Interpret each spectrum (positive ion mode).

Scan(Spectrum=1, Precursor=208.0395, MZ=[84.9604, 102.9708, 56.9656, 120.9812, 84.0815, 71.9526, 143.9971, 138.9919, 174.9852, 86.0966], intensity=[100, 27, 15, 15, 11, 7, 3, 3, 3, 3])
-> Likely inorganic or metal-containing ion. Estimated probability 0.80. It comes off at 10.6 min.

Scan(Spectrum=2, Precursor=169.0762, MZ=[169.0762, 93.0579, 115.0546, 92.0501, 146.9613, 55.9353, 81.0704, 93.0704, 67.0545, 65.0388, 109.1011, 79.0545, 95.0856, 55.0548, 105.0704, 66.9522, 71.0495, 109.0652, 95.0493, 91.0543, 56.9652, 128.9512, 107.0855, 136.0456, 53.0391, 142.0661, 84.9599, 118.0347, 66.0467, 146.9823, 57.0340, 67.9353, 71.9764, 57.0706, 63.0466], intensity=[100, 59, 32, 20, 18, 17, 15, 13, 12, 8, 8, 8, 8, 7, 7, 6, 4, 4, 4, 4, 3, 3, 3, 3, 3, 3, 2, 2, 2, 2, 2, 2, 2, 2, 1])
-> C11H9N2+; most likely C11H8N2 as [M+H]+. No structure assigned. It comes off at 10.6 min.

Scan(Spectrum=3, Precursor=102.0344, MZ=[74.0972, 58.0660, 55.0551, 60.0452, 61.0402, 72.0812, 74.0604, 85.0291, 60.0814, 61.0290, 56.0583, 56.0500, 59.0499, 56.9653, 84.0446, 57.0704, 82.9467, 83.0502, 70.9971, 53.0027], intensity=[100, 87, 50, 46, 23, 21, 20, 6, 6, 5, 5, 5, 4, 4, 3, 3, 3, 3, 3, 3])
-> No confident formula. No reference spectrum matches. It comes off at 10.6 min.

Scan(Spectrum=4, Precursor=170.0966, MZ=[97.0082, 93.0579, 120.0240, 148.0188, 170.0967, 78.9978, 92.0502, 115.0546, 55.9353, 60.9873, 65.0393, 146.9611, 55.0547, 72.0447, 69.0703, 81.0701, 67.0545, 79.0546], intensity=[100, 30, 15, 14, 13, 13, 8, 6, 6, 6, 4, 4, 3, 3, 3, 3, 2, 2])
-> Composition C12H12N+; not identified further. It comes off at 10.6 min.

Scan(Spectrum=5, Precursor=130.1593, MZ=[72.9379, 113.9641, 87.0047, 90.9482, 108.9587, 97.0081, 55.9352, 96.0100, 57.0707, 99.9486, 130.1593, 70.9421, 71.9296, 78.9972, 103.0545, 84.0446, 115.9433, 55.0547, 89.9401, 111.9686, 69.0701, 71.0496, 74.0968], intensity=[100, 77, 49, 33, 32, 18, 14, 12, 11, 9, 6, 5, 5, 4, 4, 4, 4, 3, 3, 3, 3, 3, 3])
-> Tentative composition C8H20N+. The call may need more than this one scan. Some main peaks are unassigned, so the spectrum may be mixed. It comes off at 10.6 min.

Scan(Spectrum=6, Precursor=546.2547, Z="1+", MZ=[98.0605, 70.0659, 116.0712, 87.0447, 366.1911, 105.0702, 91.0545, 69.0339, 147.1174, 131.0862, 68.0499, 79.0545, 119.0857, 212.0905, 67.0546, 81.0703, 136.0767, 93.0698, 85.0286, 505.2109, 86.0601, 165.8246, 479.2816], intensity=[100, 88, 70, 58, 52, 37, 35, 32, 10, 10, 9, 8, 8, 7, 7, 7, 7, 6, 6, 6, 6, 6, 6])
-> C25H40NO12+; most likely C25H39NO12 as [M+H]+. No structure assigned. Estimated probability 0.80. It comes off at 10.6 min.
Fragment ions: m/z 67.0546 C5H7+ | m/z 68.0499 C4H6N+ | m/z 69.0339 C4H5O+ | m/z 70.0659 C4H8N+ | m/z 79.0545 C6H7+ | m/z 81.0703 C6H9+ | m/z 85.0286 C4H5O2+ | m/z 86.0601 C4H8NO+ | m/z 87.0447 C4H7O2+ | m/z 91.0545 C7H7+ | m/z 93.0698 C7H9+ | m/z 98.0605 C5H8NO+ | m/z 105.0702 C8H9+ | m/z 116.0712 C5H10NO2+ | m/z 119.0857 C9H11+ | m/z 131.0862 C10H11+ | m/z 136.0767 C8H10NO+ | m/z 147.1174 C11H15+ | m/z 366.1911 C19H28NO6+ (loss of C6H12O6)

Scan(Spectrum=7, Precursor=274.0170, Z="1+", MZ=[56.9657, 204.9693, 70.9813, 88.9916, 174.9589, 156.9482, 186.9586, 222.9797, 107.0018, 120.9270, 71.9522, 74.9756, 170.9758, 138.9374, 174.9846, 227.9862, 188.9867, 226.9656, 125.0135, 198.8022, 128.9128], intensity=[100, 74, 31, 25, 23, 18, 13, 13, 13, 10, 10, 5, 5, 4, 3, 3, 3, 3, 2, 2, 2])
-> Likely inorganic or metal-containing ion. Estimated probability 0.80. It comes off at 10.6 min.

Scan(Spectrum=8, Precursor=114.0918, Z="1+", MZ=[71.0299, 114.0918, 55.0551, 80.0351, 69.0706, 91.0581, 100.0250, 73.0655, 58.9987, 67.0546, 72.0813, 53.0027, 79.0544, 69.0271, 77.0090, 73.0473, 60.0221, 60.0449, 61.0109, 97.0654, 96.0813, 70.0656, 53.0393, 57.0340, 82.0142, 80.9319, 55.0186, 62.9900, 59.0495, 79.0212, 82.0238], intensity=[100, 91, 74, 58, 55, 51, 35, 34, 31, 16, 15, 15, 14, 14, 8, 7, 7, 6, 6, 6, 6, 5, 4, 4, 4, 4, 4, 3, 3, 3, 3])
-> Composition C6H12NO+; not identified further. It comes off at 10.6 min.

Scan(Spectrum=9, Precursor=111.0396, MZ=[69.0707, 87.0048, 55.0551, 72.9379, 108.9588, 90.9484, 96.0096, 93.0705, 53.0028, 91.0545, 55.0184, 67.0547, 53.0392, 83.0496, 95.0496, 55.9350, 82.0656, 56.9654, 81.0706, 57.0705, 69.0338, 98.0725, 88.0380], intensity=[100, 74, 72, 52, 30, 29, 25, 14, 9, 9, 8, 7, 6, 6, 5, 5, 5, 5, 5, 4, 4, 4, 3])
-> No confident formula. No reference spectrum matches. It comes off at 10.6 min.

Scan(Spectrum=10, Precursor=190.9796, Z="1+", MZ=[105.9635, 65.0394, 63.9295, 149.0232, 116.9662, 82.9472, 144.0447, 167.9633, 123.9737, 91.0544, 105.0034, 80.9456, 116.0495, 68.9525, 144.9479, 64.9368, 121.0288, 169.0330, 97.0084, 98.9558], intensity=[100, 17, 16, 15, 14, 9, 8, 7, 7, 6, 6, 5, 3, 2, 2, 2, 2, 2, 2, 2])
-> Likely calcium adduct ion: CaC3H7N2O3S+. Estimated probability 0.53. It comes off at 10.7 min.

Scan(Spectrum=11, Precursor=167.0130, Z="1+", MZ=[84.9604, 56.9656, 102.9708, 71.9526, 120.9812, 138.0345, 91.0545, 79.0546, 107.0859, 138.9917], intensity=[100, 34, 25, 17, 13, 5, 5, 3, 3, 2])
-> Likely calcium adduct ion: CaC5H7N2O2+. Estimated probability 0.75. It comes off at 10.7 min.

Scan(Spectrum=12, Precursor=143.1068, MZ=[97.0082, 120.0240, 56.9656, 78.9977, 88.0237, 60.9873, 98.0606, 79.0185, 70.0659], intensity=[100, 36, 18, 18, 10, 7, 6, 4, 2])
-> Tentative composition C8H15O2+. The call may need more than this one scan. Some main peaks are unassigned, so the spectrum may be mixed. It comes off at 10.7 min.

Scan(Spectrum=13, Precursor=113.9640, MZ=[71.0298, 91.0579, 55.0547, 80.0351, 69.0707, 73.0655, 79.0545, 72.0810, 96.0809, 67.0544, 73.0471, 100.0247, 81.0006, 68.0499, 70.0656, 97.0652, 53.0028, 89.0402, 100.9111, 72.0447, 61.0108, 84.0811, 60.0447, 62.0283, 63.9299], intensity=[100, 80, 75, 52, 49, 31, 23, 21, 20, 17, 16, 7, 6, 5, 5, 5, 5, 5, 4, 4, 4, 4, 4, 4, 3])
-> No confident formula. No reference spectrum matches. It comes off at 10.7 min.

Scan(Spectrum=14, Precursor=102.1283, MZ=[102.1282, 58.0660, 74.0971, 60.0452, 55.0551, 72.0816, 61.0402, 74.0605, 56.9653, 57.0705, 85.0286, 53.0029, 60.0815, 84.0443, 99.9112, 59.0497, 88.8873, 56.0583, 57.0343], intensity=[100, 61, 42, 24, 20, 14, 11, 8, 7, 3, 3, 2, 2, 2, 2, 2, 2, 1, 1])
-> Neutral losses: C2H4 to 74.0971. No confident formula. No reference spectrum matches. It comes off at 10.8 min.

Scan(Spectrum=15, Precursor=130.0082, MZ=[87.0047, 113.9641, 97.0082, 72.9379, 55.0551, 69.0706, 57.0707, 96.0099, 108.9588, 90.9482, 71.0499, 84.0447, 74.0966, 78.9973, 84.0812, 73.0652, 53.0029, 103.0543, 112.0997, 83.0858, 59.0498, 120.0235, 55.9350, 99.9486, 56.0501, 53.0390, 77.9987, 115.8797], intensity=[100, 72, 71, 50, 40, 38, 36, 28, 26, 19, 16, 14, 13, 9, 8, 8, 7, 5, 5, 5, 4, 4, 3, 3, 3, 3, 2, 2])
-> No confident formula. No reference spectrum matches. It comes off at 10.8 min.

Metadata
Instrument: Thermo-Fisher Q-Orbitrap MS/MS
Preparation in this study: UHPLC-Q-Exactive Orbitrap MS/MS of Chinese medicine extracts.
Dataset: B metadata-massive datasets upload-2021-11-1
